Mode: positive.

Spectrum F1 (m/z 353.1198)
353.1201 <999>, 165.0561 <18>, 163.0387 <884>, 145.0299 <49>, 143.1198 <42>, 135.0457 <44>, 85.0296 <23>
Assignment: Tentative composition C15H22NaO8+. This scan alone may not settle the call. tR 1.1 min.
Peak formulas, by exact mass: m/z 163.0387 C9H7O3+; m/z 353.1201 precursor

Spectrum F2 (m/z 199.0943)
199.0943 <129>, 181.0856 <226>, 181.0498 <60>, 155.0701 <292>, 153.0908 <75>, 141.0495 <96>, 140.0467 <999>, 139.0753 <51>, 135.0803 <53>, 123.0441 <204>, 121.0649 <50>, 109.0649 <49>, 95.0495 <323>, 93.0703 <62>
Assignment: Tentative composition C8H16NaO4+. Another ion of the same compound would help confirm this. tR 1.1 min.

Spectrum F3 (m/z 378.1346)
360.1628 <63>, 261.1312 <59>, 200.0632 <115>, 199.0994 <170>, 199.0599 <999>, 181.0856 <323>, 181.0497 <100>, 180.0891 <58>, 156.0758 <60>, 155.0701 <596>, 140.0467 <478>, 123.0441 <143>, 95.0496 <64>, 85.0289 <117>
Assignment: Low-mass fragments fit 95.0496 C6H7O+, 85.0289 C4H5O2+. tR 1.1 min.

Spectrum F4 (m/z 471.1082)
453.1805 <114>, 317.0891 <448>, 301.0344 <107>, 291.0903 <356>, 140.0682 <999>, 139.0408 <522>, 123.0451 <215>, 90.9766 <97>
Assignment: Tentative composition C18H24NaO13+. Another ion of the same compound would help confirm this. tR 1.1 min.

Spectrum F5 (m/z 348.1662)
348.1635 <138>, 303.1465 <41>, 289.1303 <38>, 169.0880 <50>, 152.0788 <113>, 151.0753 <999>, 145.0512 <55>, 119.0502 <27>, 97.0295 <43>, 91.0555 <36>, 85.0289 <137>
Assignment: Likely COc1cc(CCO)ccc1OC1OC(CO)C(O)C(O)C1O or a close isomer (C15H22O8, [M+NH4]+). Likely class: Organooxygen compounds. tR 1.1 min.
Possible structures for C15H22O8 [M+NH4]+ (probability): COc1cc(CCO)ccc1OC1OC(CO)C(O)C(O)C1O (0.12); COc1cc(CCOC2OC(CO)C(O)C(O)C2O)ccc1O (0.08); COc1ccc(CCO)cc1OC1OC(CO)C(O)C(O)C1O (in silico) (0.03); other (0.77)
Peak formulas, by exact mass: m/z 85.0289 C4H5O2+; m/z 151.0753 C9H11O2+; m/z 348.1635 precursor

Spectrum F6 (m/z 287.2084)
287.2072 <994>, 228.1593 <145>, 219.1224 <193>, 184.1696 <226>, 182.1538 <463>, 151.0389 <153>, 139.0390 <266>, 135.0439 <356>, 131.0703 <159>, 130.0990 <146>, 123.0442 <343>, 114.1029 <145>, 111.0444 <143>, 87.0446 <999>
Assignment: Low-mass fragments fit 87.0446 C4H7O2+. tR 1.1 min.

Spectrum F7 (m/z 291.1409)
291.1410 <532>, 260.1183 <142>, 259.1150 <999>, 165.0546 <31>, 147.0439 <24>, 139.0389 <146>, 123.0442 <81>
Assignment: Candidate ion formulas, none certain: C17H23O2S+ 0.15. Losses from the precursor: CH4O to 259.1150. tR 1.1 min.

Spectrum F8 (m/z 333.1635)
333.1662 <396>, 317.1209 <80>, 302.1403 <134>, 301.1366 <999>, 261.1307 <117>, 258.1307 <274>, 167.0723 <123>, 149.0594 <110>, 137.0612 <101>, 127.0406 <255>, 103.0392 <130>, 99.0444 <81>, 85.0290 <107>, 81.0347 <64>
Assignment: Losses from the precursor: CH4O to 301.1366, C2H5NO2 to 258.1307. Low-mass fragments fit 103.0392 C4H7O3+, 99.0444 C5H7O2+, 85.0290 C4H5O2+. tR 1.2 min.

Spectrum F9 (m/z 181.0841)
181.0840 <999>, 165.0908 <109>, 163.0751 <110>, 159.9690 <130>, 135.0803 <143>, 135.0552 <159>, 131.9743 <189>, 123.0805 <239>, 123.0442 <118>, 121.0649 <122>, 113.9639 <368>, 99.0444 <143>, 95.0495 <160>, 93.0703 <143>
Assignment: Tentative composition C8H14NaO3+. The call may need more than this one scan. tR 1.2 min.

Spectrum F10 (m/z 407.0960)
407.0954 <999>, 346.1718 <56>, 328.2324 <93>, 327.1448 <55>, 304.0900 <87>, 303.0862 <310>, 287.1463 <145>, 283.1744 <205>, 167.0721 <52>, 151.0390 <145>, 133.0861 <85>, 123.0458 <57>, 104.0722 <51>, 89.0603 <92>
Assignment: Low-mass fragments fit 89.0603 C4H9O2+. tR 1.2 min.

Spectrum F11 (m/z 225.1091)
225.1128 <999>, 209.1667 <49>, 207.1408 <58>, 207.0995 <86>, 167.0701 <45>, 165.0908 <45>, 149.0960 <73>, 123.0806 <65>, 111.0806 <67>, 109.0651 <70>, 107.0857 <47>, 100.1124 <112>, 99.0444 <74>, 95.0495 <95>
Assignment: Losses from the precursor: H2O to 207.0995. Low-mass fragments fit 111.0806 C7H11O+, 99.0444 C5H7O2+. tR 1.2 min.

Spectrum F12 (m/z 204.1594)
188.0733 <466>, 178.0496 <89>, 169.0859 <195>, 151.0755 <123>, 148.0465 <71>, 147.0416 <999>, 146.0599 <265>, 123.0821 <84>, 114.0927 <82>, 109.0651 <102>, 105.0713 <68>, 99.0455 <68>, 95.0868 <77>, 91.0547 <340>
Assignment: Tentative composition C10H22NO3+. Some main peaks are unassigned, so the spectrum may be mixed. tR 1.3 min.

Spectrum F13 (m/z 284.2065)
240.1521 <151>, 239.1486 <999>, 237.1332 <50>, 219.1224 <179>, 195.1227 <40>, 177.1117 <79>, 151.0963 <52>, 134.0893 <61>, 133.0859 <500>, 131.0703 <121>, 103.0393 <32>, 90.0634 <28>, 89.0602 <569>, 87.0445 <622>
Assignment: Tentative composition C12H30NO6+. tR 1.3 min.
Possible structures for C12H26O6 [M+NH4]+ (probability): 3,6,9,12,15-Pentaoxaheptadecan-1-ol, CCOCCOCCOCCOCCOCCO (0.18); CCOC(COCCOCCOCCO)OCC (in silico) (0.03); other (0.79)
Peak formulas, by exact mass: m/z 87.0445 C4H7O2+; m/z 89.0602 C4H9O2+; m/z 131.0703 C6H11O3+; m/z 151.0963 C6H15O4+; m/z 239.1486 C10H23O6+

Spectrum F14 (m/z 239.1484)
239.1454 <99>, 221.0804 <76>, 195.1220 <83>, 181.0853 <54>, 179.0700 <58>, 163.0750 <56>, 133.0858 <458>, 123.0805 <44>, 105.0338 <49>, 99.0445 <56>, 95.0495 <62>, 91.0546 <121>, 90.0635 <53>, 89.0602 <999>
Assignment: Likely pentaethylene glycol, OCCOCCOCCOCCOCCO (C10H22O6, [M+H]+). Likely class: Organooxygen compounds. tR 1.3 min.
Possible structures for C10H22O6 [M+H]+ (probability): pentaethylene glycol, OCCOCCOCCOCCOCCO (0.83); other (0.17)
Peak formulas, by exact mass: m/z 89.0602 C4H9O2+; m/z 91.0546 C7H7+; m/z 95.0495 C6H7O+; m/z 99.0445 C5H7O2+; m/z 105.0338 C7H5O+; m/z 123.0805 C8H11O+; m/z 195.1220 C8H19O5+

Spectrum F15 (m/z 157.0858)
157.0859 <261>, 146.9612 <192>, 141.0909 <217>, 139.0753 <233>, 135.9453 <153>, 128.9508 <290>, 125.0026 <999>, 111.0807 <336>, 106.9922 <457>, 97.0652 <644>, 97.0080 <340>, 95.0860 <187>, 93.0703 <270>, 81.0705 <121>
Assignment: Likely formula C8H12O3 ([M+H]+, ion C8H13O3+). Some main peaks are unassigned, so the spectrum may be mixed. tR 1.3 min.

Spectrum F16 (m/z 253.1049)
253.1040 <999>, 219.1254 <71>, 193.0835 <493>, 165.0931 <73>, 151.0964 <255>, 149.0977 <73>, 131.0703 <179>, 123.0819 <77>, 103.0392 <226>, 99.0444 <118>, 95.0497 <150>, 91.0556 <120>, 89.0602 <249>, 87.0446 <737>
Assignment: Likely formula C11H18O5 ([M+Na]+, ion C11H18NaO5+). This scan alone may not settle the call. tR 1.3 min.
Peak formulas, by exact mass: m/z 87.0446 C4H7O2+; m/z 89.0602 C4H9O2+; m/z 95.0497 C6H7O+; m/z 99.0444 C5H7O2+; m/z 103.0392 C4H7O3+; m/z 131.0703 C6H11O3+; m/z 151.0964 C6H15O4+; m/z 193.0835 C9H14NaO3+; m/z 253.1040 precursor

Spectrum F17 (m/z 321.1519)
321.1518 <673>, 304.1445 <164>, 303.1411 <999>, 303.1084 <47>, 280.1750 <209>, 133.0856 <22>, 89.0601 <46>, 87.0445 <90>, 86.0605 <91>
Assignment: Candidate ion formulas, none certain: C18H25O3S+ 0.26. Losses from the precursor: H2O to 303.1411. Low-mass fragments fit 87.0445 C4H7O2+, 86.0605 C4H8NO+. tR 1.3 min.

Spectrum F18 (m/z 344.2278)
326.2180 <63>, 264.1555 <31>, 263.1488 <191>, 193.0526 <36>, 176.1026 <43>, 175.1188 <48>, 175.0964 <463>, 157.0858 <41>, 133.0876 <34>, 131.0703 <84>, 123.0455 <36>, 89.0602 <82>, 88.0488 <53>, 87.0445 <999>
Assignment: Likely heptaethylene glycol, OCCOCCOCCOCCOCCOCCOCCO (C14H30O8, [M+NH4]+). Likely class: Organooxygen compounds. tR 1.3 min.
Possible structures for C14H30O8 [M+NH4]+ (probability): heptaethylene glycol, OCCOCCOCCOCCOCCOCCOCCO (0.82); other (0.18)
Peak formulas, by exact mass: m/z 87.0445 C4H7O2+; m/z 89.0602 C4H9O2+; m/z 131.0703 C6H11O3+; m/z 157.0858 C8H13O3+; m/z 175.0964 C8H15O4+; m/z 263.1488 C12H23O6+; m/z 326.2180 C14H32NO7+

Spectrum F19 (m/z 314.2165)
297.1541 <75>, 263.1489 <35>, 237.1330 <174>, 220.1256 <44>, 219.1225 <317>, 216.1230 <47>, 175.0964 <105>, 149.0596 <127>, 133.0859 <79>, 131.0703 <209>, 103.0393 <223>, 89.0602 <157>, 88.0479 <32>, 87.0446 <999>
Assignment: Tentative composition C13H32NO7+. Another ion of the same compound would help confirm this. tR 1.3 min.
Peak formulas, by exact mass: m/z 87.0446 C4H7O2+; m/z 89.0602 C4H9O2+; m/z 103.0393 C4H7O3+; m/z 131.0703 C6H11O3+; m/z 149.0596 C9H9O2+; m/z 216.1230 C10H18NO4+; m/z 219.1225 C10H19O5+; m/z 237.1330 C10H21O6+

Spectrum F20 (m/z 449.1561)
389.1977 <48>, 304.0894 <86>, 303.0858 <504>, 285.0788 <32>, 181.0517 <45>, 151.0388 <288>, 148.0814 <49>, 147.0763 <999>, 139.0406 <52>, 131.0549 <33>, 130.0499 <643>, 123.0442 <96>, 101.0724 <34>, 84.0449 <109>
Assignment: Likely formula C21H24N2O9 ([M+H]+, ion C21H25N2O9+). tR 1.3 min.
Possible structures for C21H24N2O9 [M+H]+ (probability): NC(=O)CCC(NCc1c(O)cc(O)c2c1OC(c1ccc(O)c(O)c1)C(O)C2)C(=O)O (in silico) (0.15); other (0.85)
Peak formulas, by exact mass: m/z 84.0449 C4H6NO+; m/z 123.0442 C7H7O2+; m/z 130.0499 C5H8NO3+; m/z 147.0763 C5H11N2O3+; m/z 151.0388 C8H7O3+; m/z 303.0858 C16H15O6+

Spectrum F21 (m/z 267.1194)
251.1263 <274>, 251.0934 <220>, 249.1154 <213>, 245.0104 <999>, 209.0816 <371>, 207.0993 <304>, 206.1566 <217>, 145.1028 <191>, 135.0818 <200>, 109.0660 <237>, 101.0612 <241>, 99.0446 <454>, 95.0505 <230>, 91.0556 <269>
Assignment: Losses from the precursor: C2H4O2 to 207.0993. Low-mass fragments fit 99.0446 C5H7O2+. tR 1.4 min.

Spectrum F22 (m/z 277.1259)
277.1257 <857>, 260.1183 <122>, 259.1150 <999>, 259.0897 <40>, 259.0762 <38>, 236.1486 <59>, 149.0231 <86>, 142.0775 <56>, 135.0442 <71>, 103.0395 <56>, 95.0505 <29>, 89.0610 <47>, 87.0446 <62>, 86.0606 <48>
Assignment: Likely formula C10H22O7 ([M+Na]+, ion C10H22NaO7+). tR 1.4 min.
Peak formulas, by exact mass: m/z 87.0446 C4H7O2+; m/z 103.0395 C4H7O3+; m/z 135.0442 C8H7O2+; m/z 259.1150 C10H20NaO6+; m/z 277.1257 precursor

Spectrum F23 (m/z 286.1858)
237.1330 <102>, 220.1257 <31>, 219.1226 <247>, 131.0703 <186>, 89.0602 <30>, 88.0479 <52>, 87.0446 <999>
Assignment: Likely formula C11H24O7 ([M+NH4]+, ion C11H28NO7+). tR 1.4 min.
Possible structures for C11H24O7 [M+NH4]+ (probability): COC(O)COCCOCCOCCOCCO (0.15); other (0.85)
Peak formulas, by exact mass: m/z 87.0446 C4H7O2+; m/z 131.0703 C6H11O3+; m/z 219.1226 C10H19O5+; m/z 237.1330 C10H21O6+

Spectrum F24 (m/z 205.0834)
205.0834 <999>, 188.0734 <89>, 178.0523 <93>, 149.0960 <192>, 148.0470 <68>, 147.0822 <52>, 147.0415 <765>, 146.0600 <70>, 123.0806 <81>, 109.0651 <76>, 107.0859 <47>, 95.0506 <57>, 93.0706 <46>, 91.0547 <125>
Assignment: Tentative composition C10H14NaO3+. This scan alone may not settle the call. tR 1.4 min.
Peak formulas, by exact mass: m/z 91.0547 C7H7+; m/z 93.0706 C7H9+; m/z 107.0859 C8H11+; m/z 109.0651 C7H9O+; m/z 123.0806 C8H11O+; m/z 147.0415 C7H8NaO2+; m/z 205.0834 precursor

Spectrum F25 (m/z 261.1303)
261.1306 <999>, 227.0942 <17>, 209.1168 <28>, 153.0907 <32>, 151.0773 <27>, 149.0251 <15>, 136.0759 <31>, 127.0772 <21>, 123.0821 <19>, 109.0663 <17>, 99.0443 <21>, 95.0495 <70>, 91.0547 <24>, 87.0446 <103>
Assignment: Low-mass fragments fit 95.0495 C6H7O+, 91.0547 C7H7+. tR 1.4 min.

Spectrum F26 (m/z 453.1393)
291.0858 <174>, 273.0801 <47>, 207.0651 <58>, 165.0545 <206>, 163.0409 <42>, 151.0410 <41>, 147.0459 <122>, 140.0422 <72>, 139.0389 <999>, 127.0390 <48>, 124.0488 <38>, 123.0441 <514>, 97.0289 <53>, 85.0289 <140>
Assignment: [M+H]+ of C21H24O11; a weak lead is Catechin 7-O-glucopyranoside, OCC1OC(Oc2cc(O)c3c(c2)OC(c2ccc(O)c(O)c2)C(O)C3)C(O)C(O)C1O or something close to it. Likely class: Flavonoids. tR 1.4 min.
Possible structures for C21H24O11 [M+H]+ (probability): Catechin 7-O-glucopyranoside, OCC1OC(Oc2cc(O)c3c(c2)OC(c2ccc(O)c(O)c2)C(O)C3)C(O)C(O)C1O (0.50); Catechin-5-O-glucoside, OCC1OC(Oc2cc(O)cc3c2CC(O)C(c2ccc(O)c(O)c2)O3)C(O)C(O)C1O (0.17); Catechin 4'-O-glucopyranoside, OCC1OC(Oc2ccc(C3Oc4cc(O)cc(O)c4CC3O)cc2O)C(O)C(O)C1O (0.07); Catechin 3'-glucoside, OCC1OC(Oc2cc(C3Oc4cc(O)cc(O)c4CC3O)ccc2O)C(O)C(O)C1O (0.05); other (0.21)
Peak formulas, by exact mass: m/z 85.0289 C4H5O2+; m/z 97.0289 C5H5O2+; m/z 123.0441 C7H7O2+; m/z 127.0390 C6H7O3+; m/z 139.0389 C7H7O3+; m/z 165.0545 C9H9O3+; m/z 207.0651 C11H11O4+; m/z 291.0858 C15H15O6+

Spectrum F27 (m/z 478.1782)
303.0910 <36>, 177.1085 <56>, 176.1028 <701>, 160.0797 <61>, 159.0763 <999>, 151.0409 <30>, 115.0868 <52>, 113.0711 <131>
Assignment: Low-mass fragments fit 159.0763 C6H11N2O3+, 115.0868 C5H11N2O+, 113.0711 C5H9N2O+. tR 1.4 min.

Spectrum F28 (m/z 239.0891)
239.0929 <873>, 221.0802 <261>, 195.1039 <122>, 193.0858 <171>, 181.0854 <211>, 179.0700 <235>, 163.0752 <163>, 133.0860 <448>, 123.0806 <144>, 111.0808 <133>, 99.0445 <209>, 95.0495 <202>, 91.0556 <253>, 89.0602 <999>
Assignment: Low-mass fragments fit 123.0806 C8H11O+, 111.0808 C7H11O+, 99.0445 C5H7O2+, 95.0495 C6H7O+, 89.0602 C4H9O2+. tR 1.4 min.

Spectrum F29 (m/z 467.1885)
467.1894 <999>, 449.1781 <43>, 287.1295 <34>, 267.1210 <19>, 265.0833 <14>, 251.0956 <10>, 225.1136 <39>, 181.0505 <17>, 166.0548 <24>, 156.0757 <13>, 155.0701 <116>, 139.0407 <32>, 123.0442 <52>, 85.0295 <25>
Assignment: Tentative composition C21H32NaO10+. This scan alone may not settle the call. tR 1.5 min.
Peak formulas, by exact mass: m/z 123.0442 C7H7O2+; m/z 155.0701 C8H11O3+; m/z 181.0505 C9H9O4+; m/z 225.1136 C12H17O4+; m/z 267.1210 C12H20NaO5+; m/z 449.1781 C21H30NaO9+; m/z 467.1894 precursor

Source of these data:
Listed for the study as a whole: Homo sapiens, environmental samples
Acquired on: Orbitrap (Q-Exactive)
Study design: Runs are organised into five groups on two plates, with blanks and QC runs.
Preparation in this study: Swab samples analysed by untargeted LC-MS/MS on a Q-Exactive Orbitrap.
Material: swab
